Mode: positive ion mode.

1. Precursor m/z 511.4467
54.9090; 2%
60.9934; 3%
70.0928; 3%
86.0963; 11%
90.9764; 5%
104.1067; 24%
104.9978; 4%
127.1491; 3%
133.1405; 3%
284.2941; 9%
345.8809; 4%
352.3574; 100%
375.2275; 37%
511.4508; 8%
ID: Tentative composition C30H59N2O4+. Confidence 0.60. tR 8.0 min.
Assigned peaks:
- 511.4508 C30H59N2O4+ precursor
- 352.3574 C23H46NO+
- 284.2941 C18H38NO+
- 104.1067 C5H14NO+
- 86.0963 C5H12N+

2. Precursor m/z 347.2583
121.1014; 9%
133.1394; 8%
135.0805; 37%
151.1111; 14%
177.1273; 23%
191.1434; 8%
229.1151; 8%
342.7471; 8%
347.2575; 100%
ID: Tentative composition C22H35O3+. Confidence 0.74. tR 8.3 min.
Assigned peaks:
- 347.2575 C22H35O3+ precursor
- 191.1434 C13H19O+
- 177.1273 C12H17O+
- 151.1111 C10H15O+
- 135.0805 C9H11O+
- 121.1014 C9H13+

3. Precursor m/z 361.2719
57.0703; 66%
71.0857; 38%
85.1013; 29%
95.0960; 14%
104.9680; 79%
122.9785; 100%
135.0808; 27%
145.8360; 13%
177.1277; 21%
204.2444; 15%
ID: Low-mass fragments fit 135.0808 C9H11O+, 85.1013 C6H13+, 71.0857 C5H11+, 57.0703 C4H9+. No confident formula. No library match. tR 8.5 min.

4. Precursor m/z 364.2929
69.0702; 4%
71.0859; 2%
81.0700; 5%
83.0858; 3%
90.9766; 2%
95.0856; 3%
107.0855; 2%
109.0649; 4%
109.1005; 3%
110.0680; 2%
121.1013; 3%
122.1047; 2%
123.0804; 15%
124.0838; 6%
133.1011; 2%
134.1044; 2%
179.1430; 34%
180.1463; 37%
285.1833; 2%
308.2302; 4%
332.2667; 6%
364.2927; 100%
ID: Tentative composition C23H39O3+. What was isolated is the M+1 isotope of that ion. Confidence 0.63. tR 8.9 min.

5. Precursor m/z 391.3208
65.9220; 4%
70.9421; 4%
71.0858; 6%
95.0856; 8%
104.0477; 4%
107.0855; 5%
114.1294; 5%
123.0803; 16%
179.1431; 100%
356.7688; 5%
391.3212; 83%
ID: Tentative composition C25H43O3+. Confidence 0.70. tR 9.3 min.
Assigned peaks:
- 391.3212 C25H43O3+ precursor
- 179.1431 C12H19O+
- 123.0803 C8H11O+
- 107.0855 C8H11+
- 95.0856 C7H11+
- 71.0858 C5H11+

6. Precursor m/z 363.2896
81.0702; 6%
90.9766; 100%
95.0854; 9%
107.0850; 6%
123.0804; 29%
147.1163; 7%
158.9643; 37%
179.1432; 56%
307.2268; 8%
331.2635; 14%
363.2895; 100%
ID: Precursor loses CH4O to 331.2635. Low-mass fragments fit 147.1163 C11H15+, 123.0804 C8H11O+, 107.0850 C8H11+, 95.0854 C7H11+, 81.0702 C6H9+. No confident formula. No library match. tR 10.0 min.

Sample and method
Source given for the study: environmental samples
Acquired on: Q Exactive
Method: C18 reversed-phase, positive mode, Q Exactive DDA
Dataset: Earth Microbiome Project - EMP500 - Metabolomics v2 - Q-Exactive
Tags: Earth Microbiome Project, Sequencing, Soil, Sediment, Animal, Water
